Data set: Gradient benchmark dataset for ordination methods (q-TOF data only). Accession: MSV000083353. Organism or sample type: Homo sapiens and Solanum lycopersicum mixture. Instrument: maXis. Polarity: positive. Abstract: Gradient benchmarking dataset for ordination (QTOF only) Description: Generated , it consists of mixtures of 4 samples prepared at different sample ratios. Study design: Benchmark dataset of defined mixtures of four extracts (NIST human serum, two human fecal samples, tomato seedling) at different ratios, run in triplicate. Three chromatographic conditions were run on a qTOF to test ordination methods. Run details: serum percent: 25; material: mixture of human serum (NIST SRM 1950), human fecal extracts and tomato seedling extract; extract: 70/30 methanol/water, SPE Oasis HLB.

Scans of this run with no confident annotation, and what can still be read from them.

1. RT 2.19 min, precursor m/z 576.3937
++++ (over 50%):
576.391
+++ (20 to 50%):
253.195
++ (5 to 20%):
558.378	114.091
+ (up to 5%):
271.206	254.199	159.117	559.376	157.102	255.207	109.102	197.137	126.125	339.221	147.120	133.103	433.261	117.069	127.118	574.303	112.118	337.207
Composition C33H54NO7+; not identified further. This scan alone may not settle the call.

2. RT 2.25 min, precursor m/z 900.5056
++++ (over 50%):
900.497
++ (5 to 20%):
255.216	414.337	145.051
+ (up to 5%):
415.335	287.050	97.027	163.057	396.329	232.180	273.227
Tentative composition C45H74NO17+. This scan alone may not settle the call.

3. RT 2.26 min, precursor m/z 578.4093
++++ (over 50%):
578.405 [precursor]
+++ (20 to 50%):
255.212 [C19H27+]
++ (5 to 20%):
560.393	161.134 [C12H17+]
+ (up to 5%):
256.215	435.272	561.401	273.223 [C19H29O+]	147.118 [C11H15+]	114.092 [C6H12NO+]	576.387	436.277	159.117 [C12H15+]	145.103	562.399	124.113 [C8H14N+]	126.129 [C8H16N+]	127.041	145.051	173.137	162.138	133.103
C33H56NO7+; most likely C33H55NO7 as [M+H]+. No structure assigned. Likely class: Steroids and steroid derivatives. This scan alone may not settle the call.
Candidates for C33H55NO7 [M+H]+, with the chance of each: 38% CC1CCC2(NC1)OC1CC3C4CCC5CC(OC6OC(CO)C(O)C(O)C6O)CCC5(C)C4CCC3(C)C1C2C; 16% Capsicastrine, CC1CCC(C(C)C2C(O)CC3C4CC=C5CC(OC6OC(CO)C(O)C(O)C6O)CCC5(C)C4CCC32C)NC1; 46% other

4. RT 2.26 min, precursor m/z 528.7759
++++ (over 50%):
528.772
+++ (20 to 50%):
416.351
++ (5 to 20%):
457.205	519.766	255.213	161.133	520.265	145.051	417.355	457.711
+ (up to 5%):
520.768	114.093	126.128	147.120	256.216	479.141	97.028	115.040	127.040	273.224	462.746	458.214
Fragments with one fitting formula: 161.133 C12H17+, 115.040 C5H7O3+, 114.093 C6H12NO+. Formula: undetermined. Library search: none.

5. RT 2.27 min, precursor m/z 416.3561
++++ (over 50%):
416.353 [precursor]
+++ (20 to 50%):
161.134 [C12H17+]	273.222 [C19H29O+ (loss of C8H17NO)]	255.212 [C19H27+ (loss of C8H19NO2)]
++ (5 to 20%):
398.337	399.344	414.334
+ (up to 5%):
114.093 [C6H12NO+]	274.223	147.117 [C11H15+]	339.222	145.104	123.120	124.113 [C8H14N+]	159.116	215.182	107.083	163.113 [C11H15O+]	162.139	256.203	199.146	135.116
[M+H]+ of C27H45NO2; best candidate, uncertain: Tomatidine, CC1CCC2(NC1)OC1CC3C4CCC5CC(O)CCC5(C)C4CCC3(C)C1C2C. This scan alone may not settle the call.
Candidates for C27H45NO2 [M+H]+, with the chance of each: 52% Tomatidine, CC1CCC2(NC1)OC1CC3C4CCC5CC(O)CCC5(C)C4CCC3(C)C1C2C; 3% C=C(CN)CCC1OC2CC3C4CCC5CC(O)CCC5(C)C4CCC3(C)C2C1C; 45% other

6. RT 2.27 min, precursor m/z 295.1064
++++ (over 50%):
210.039
+++ (20 to 50%):
253.077
++ (5 to 20%):
221.109	211.041	279.100	97.032	145.052	227.072	85.028 [C4H5O2+]	203.064	195.093
+ (up to 5%):
115.959
Tentative composition C11H19O9+. This scan alone may not settle the call.

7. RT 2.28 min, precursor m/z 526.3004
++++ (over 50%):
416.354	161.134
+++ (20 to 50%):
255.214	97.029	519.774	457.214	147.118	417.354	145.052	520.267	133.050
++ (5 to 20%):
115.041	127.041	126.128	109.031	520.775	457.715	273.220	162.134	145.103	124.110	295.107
Fragments with one fitting formula: 161.134 C12H17+, 147.118 C11H15+, 127.041 C6H7O3+, 126.128 C8H16N+, 115.041 C5H7O3+. Formula: undetermined. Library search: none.

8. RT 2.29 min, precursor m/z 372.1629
++++ (over 50%):
176.084 [C9H10N3O+ (loss of C10H13ClN2)]	148.051 [C7H6N3O+]
++ (5 to 20%):
372.160 [precursor]	148.089 [C8H10N3+]	133.081	177.087	247.929
+ (up to 5%):
313.944	355.950	331.963	271.934	204.980	149.059	237.031	243.940	311.956	285.951	288.985	119.067	177.008	249.974	119.085
[M+H]+ of C19H22ClN5O; best candidate, uncertain: Trazodone, O=c1n(CCCN2CCN(c3cccc(Cl)c3)CC2)nc2ccccn12. This scan alone may not settle the call.
Candidates for C19H22ClN5O [M+H]+, with the chance of each: 51% Trazodone, O=c1n(CCCN2CCN(c3cccc(Cl)c3)CC2)nc2ccccn12; 7% O=c1n(CCCN2CCN(c3ccc(Cl)cc3)CC2)nc2ccccn12; 3% O=c1n(CCCN2CCN(c3ccccc3Cl)CC2)nc2ccccn12; 39% other

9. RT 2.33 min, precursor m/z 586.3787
++++ (over 50%):
586.374 [precursor]	568.364 [C34H50NO6+ (loss of H2O)]
+++ (20 to 50%):
136.112 [C9H14N+]	134.097 [C9H12N+]	569.365
++ (5 to 20%):
558.017	253.201	157.104	570.371	147.120	388.302 [C28H38N+ (loss of C6H14O7)]	271.207 [C19H27O+]	254.205
+ (up to 5%):
135.115	159.114	137.114	406.312 [C28H40NO+ (loss of C6H12O6)]	123.118 [C9H15+]	475.997	225.168	172.114 [C12H14N+]	559.021
C34H52NO7+; most likely C34H51NO7 as [M+H]+. No structure assigned.

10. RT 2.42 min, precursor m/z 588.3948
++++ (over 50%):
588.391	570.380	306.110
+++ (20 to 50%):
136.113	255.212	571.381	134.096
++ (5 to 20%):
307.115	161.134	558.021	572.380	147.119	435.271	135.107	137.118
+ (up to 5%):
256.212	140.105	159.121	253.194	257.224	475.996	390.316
Fragments with one fitting formula: 161.134 C12H17+, 136.113 C9H14N+, 134.096 C9H12N+. Formula: undetermined. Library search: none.

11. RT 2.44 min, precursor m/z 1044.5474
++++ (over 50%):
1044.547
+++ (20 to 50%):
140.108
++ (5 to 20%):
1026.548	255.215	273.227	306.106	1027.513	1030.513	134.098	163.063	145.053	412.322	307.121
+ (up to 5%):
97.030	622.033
Fragments with one fitting formula: 140.108 C8H14NO+, 134.098 C9H12N+. Formula: undetermined. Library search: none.

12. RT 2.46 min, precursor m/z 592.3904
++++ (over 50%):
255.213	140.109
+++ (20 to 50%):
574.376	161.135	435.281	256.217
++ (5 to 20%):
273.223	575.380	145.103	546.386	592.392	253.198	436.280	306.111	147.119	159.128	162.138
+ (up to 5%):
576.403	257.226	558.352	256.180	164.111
Tentative composition C33H54NO8+. This scan alone may not settle the call.

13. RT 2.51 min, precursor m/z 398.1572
++++ (over 50%):
253.080 [C15H13N2S+ (loss of C6H11NO3)]
+++ (20 to 50%):
221.107 [C12H15NO3+•]	279.096 [C17H15N2S+ (loss of C4H9NO3)]
++ (5 to 20%):
210.038 [C13H8NS+ (loss of C8H16N2O3)]	247.122 [C14H17NO3+•]	254.085	172.098 [C8H14NO3+]	398.153 [precursor]	255.078 [C14H11N2O3+ (loss of C7H13NS)]	133.971	115.961
+ (up to 5%):
222.114 [C12H16NO3+ (loss of C9H8N2S)]	146.083	280.103	247.934	331.959	329.968	148.962	173.100	230.927	339.216	212.040
[M+H]+ of C21H23N3O3S, probably O=C(O)COCCN1CCN(C2=Nc3ccccc3Sc3ccccc32)CC1. Likely class: Benzothiazepines.
Candidates for C21H23N3O3S [M+H]+, with the chance of each: 72% O=C(O)COCCN1CCN(C2=Nc3ccccc3Sc3ccccc32)CC1; 28% other

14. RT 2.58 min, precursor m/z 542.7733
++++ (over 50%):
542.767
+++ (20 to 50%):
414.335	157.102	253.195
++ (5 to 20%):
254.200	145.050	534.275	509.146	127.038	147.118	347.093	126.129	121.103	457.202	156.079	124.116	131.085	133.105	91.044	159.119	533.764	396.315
Fragments with one fitting formula: 159.119 C12H15+, 157.102 C12H13+, 147.118 C11H15+, 126.129 C8H16N+. Formula: undetermined. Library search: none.

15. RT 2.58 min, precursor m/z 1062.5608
++++ (over 50%):
1062.549 [precursor]
+++ (20 to 50%):
414.337
++ (5 to 20%):
415.345 [C24H47O5+]	396.323	576.394	145.050 [C6H9O4+]	397.331	325.115 [C12H21O10+]	253.199	163.067
+ (up to 5%):
336.119	577.389	271.202	98.037	414.284 [C29H36NO+]	416.346	127.113 [C8H15O+]	127.037	255.210	168.140 [C10H18NO+]	132.015	85.027
Composition C51H84NO22+; not identified further. This scan alone may not settle the call.

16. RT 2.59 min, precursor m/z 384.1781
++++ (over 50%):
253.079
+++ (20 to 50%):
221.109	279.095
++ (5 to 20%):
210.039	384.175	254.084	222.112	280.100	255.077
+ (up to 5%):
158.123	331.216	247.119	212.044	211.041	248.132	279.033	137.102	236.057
Tentative composition C21H26N3O2S+. This scan alone may not settle the call.

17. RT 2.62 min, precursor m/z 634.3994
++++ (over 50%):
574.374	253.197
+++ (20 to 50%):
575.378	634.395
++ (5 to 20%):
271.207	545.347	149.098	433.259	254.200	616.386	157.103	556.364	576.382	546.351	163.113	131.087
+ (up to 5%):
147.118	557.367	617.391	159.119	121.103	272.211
Fragments with one fitting formula: 157.103 C12H13+, 131.087 C10H11+. Formula: undetermined. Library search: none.

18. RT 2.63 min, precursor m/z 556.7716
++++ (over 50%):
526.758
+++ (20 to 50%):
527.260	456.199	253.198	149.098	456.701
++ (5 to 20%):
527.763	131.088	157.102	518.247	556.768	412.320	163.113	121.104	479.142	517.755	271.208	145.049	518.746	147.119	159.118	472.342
Fragments with one fitting formula: 159.118 C12H15+, 157.102 C12H13+, 149.098 C10H13O+. Formula: undetermined. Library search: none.

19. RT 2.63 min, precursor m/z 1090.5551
++++ (over 50%):
1090.547 [precursor]	1030.526 [C50H80NO21+ (loss of C2H4O2)]	1031.531 [C50H81NO21+•]
++ (5 to 20%):
1032.536	253.197 [C19H25+]	271.207 [C19H27O+]	145.051 [C6H9O4+]	149.098	412.324 [C27H42NO2+]	163.061 [C6H11O5+]	394.313 [C27H40NO+]	365.282	295.105 [C11H19O9+]	115.040 [C5H7O3+]
+ (up to 5%):
325.117 [C12H21O10+]	1072.533	383.296	472.348	1033.533	241.071	166.126	634.392
C52H84NO23+; most likely C52H83NO23 as [M+H]+. No structure assigned.
Candidates for C52H83NO23 [M+H]+, with the chance of each: 20% CC(=O)OC1CC(C)CNC12OC1CC3C4CC=C5CC(OC6OC(CO)C(OC7OC(CO)C(O)C(OC8OCC(O)C(O)C8O)C7OC7OC(CO)C(O)C(O)C7O)C(O)C6O)CCC5(C)C4CCC3(C)C1C2C (in silico); 80% other

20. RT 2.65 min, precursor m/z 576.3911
++++ (over 50%):
576.392 [precursor]
++ (5 to 20%):
253.197 [C19H25+]	558.380 [C33H52NO6+ (loss of H2O)]
+ (up to 5%):
559.383	157.103 [C12H13+]	271.208 [C19H27O+]	254.200	147.119 [C11H15+]	114.093 [C6H12NO+]	159.118 [C12H15+]	126.129 [C8H16N+]	133.103 [C10H13+]	560.387	109.102 [C8H13+]	124.114 [C8H14N+]	171.119 [C13H15+]	121.103 [C9H13+]	433.261 [C25H37O6+ (loss of C8H17NO)]	145.102 [C11H13+]	396.328 [C27H42NO+ (loss of C6H12O6)]	131.087 [C10H11+]	197.134 [C15H17+]
Tentatively 3beta-{O-glucopyranosyloxy}-22alphaN-spirosol-5-ene, CC1CCC2(NC1)OC1CC3C4CC=C5CC(OC6OC(CO)C(O)C(O)C6O)CCC5(C)C4CCC3(C)C1C2C or a related isomer (C33H53NO7, [M+H]+). Likely class: Steroids and steroid derivatives.
Candidates for C33H53NO7 [M+H]+, with the chance of each: 57% 3beta-{O-glucopyranosyloxy}-22alphaN-spirosol-5-ene, CC1CCC2(NC1)OC1CC3C4CC=C5CC(OC6OC(CO)C(O)C(O)C6O)CCC5(C)C4CCC3(C)C1C2C; 43% other

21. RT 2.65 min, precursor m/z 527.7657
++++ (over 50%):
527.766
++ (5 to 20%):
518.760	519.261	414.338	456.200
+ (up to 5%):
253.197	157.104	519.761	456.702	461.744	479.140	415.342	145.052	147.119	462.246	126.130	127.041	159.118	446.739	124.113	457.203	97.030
Fragments with one fitting formula: 159.118 C12H15+, 147.119 C11H15+, 127.041 C6H7O3+, 124.113 C8H14N+. Formula: undetermined. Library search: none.

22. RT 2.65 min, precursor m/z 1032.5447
++++ (over 50%):
1032.542 [precursor]
++ (5 to 20%):
414.338 [C27H44NO2+]	396.327 [C27H42NO+]
+ (up to 5%):
576.390	415.341	253.198 [C19H25+]	163.062	145.052	397.331	577.393	271.208 [C19H27O+]	295.104 [C11H19O9+]	900.500 [C45H74NO17+ (loss of C5H8O4)]	870.487	325.115 [C12H21O10+]	133.052	1014.534 [C50H80NO20+ (loss of H2O)]	115.041
Tentatively CC1CC(O)C2C(C)C3C(CC4C5CC=C6CC(OC7OC(CO)C(OC8OC(CO)C(O)C(OC9OCC(O)C(O)C9O)C8OC8OC(CO)C(O)C(O)C8O)C(O)C7O)CCC6(C)C5CCC43C)N2C1 or a related isomer (C50H81NO21, [M+H]+).
Candidates for C50H81NO21 [M+H]+, with the chance of each: 29% Dehydrotomatine, CC1CCC2(NC1)OC1CC3C4CC=C5CC(OC6OC(CO)C(OC7OC(CO)C(O)C(OC8OCC(O)C(O)C8O)C7OC7OC(CO)C(O)C(O)C7O)C(O)C6O)CCC5(C)C4CCC3(C)C1C2C; 9% CC1CCC2(C)C(=NC1)OC1CC3C4CCC5CC(OC6OC(CO)C(OC7OC(CO)C(O)C(OC8OCC(O)C(O)C8O)C7OC7OC(CO)C(O)C(O)C7O)C(O)C6O)CCC5(C)C4CCC3(C)C12; 6% CC1CC(O)C2C(C)C3C(CC4C5CC=C6CC(OC7OC(CO)C(OC8OC(CO)C(O)C(OC9OCC(O)C(O)C9O)C8OC8OC(CO)C(O)C(O)C8O)C(O)C7O)CCC6(C)C5CCC43C)N2C1; 56% other
